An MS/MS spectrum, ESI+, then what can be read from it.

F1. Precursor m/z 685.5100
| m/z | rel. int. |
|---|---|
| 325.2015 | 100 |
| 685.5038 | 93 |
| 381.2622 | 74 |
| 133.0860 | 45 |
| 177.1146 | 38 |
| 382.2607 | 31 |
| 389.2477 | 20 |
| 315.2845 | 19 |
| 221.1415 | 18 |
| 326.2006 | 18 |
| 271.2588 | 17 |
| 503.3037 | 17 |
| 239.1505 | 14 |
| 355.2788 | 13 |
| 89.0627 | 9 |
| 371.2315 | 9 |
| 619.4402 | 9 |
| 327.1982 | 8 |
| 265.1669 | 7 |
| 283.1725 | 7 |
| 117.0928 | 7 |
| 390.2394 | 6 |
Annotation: Composition C35H73O12+; not identified further. A better scan would help confirm this. Retention time: 402 s.

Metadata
Sample origin: Homo sapiens
MS platform: maXis
Preparation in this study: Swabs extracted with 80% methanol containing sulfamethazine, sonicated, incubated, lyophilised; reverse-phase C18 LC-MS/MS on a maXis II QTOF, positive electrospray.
Run details: method: reverse phase C18, positive ESI, maXis II; clinical group: deceased; extract: 80% methanol; material: skin swab; treatment: decomposition of donor body outdoors
Data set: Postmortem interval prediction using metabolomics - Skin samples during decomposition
